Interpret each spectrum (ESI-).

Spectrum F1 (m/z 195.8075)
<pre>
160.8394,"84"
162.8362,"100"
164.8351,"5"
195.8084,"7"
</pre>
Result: Likely inorganic or metal-containing ion. Retention 14.5 min. Collision energy 13.2.

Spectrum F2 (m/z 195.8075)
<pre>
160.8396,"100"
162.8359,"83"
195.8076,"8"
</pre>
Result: Likely inorganic or metal-containing ion. Retention 14.6 min. Collision energy 13.2.

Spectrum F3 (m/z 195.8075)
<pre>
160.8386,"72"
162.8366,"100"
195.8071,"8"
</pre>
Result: Likely inorganic or metal-containing ion. Retention 15.0 min. Collision energy 13.2.

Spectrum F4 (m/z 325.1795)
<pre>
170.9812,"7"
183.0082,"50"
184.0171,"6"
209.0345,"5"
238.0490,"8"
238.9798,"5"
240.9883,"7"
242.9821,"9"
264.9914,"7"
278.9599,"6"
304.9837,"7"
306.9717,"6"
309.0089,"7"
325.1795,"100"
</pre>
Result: Ranked ion formulas (unconfirmed): C21H25O3-, score 0.15. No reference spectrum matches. Retention 15.0 min. Collision energy 24.

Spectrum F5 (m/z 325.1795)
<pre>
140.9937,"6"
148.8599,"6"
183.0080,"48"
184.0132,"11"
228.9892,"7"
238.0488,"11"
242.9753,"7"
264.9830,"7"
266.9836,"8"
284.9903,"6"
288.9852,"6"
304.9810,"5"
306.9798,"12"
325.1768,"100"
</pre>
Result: Ranked ion formulas (unconfirmed): C21H25O3-, score 0.15. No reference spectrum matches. Retention 15.2 min. Collision energy 24.

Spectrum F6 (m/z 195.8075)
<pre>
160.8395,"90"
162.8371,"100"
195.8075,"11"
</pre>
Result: Likely inorganic or metal-containing ion. Retention 15.4 min. Collision energy 13.2.

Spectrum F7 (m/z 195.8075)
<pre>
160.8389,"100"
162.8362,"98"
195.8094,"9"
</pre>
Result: Likely inorganic or metal-containing ion. Retention 15.8 min. Collision energy 13.2.

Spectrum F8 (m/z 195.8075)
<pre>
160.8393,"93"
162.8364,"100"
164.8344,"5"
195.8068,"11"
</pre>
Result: Likely inorganic or metal-containing ion. Retention 16.0 min. Collision energy 13.2.

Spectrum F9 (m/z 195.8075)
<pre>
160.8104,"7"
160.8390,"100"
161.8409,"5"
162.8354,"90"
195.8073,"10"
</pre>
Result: Likely inorganic or metal-containing ion. Retention 16.2 min. Collision energy 13.2.

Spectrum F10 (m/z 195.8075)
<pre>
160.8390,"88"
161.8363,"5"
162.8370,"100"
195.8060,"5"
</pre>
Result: Likely inorganic or metal-containing ion. Retention 16.6 min. Collision energy 13.2.

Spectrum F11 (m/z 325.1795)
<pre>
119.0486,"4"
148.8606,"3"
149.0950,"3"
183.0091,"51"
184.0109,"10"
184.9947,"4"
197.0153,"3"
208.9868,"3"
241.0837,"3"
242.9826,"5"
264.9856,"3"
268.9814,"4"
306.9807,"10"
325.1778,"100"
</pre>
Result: Ion formula probably C21H25O3-. Retention 16.6 min. Collision energy 24.

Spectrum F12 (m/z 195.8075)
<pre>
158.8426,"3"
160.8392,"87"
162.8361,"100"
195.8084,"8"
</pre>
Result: Likely inorganic or metal-containing ion. Retention 16.9 min. Collision energy 13.2.

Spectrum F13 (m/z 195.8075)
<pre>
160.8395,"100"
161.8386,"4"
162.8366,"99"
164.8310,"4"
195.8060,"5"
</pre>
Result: Likely inorganic or metal-containing ion. Retention 17.1 min. Collision energy 13.2.

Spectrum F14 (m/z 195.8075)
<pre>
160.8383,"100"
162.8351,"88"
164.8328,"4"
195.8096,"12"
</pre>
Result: Likely inorganic or metal-containing ion. Retention 17.3 min. Collision energy 13.2.

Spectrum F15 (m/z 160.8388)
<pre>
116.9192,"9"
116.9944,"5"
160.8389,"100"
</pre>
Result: Likely inorganic or metal-containing ion. This scan alone may not settle the call. Retention 17.4 min. Collision energy 10.4.

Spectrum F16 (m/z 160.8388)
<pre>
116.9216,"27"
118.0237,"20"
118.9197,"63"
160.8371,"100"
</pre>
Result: Likely inorganic or metal-containing ion. Retention 17.6 min. Collision energy 10.4.

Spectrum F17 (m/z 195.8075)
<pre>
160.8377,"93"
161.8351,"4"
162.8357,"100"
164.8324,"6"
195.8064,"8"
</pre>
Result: Likely inorganic or metal-containing ion. Retention 17.7 min. Collision energy 13.2.

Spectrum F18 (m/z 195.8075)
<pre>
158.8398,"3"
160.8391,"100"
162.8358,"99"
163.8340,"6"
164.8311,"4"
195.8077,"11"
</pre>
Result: Likely inorganic or metal-containing ion. Retention 18.1 min. Collision energy 13.2.

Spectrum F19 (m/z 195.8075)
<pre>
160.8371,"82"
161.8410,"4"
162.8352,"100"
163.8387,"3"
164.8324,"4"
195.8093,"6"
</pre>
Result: Likely inorganic or metal-containing ion. Retention 18.3 min. Collision energy 13.2.

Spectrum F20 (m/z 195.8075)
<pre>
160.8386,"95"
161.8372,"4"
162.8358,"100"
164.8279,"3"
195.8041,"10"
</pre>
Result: Likely inorganic or metal-containing ion. Retention 18.5 min. Collision energy 13.2.

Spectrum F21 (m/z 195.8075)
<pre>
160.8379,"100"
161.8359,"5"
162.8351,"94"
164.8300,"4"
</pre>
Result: Likely inorganic or metal-containing ion. Retention 18.9 min. Collision energy 13.2.

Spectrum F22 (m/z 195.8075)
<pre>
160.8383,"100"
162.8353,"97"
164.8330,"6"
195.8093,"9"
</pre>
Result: Likely inorganic or metal-containing ion. Retention 19.0 min. Collision energy 13.2.

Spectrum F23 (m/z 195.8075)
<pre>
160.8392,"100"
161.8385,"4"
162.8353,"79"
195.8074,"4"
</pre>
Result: Likely inorganic or metal-containing ion. Retention 19.4 min. Collision energy 13.2.

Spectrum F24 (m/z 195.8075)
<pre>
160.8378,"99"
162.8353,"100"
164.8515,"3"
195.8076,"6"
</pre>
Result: Likely inorganic or metal-containing ion. Retention 19.6 min. Collision energy 13.2.

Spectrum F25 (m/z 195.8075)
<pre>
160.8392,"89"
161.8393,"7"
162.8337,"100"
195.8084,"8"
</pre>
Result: Likely inorganic or metal-containing ion. Retention 20.0 min. Collision energy 13.2.

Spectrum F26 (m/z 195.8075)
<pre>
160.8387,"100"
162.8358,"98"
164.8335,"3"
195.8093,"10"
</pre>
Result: Likely inorganic or metal-containing ion. Retention 20.4 min. Collision energy 13.2.

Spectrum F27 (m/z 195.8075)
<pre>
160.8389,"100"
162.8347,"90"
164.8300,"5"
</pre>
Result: Likely inorganic or metal-containing ion. Retention 20.8 min. Collision energy 13.2.

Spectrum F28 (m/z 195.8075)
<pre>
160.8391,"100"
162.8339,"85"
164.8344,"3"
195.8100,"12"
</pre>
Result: Likely inorganic or metal-containing ion. Retention 21.2 min. Collision energy 13.2.

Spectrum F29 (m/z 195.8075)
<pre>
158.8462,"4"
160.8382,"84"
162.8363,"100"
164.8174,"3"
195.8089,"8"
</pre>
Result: Likely inorganic or metal-containing ion. Retention 21.4 min. Collision energy 13.2.

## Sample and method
Sample origin: Homo sapiens
Acquired on: Agilent 6550 QTOF
Preparation in this study: Chloroform-methanol (2:1) extraction split into aqueous and organic fractions, reconstituted in methanol-water with reserpine internal standard; HILIC and RPLC on Agilent 6550 Q-TOF, positive and negative ionization.
Sample metadata: material: follicular fluid; method: RPLC negative mode; fertility status: Control; sample source: Follicular fluid
Dataset: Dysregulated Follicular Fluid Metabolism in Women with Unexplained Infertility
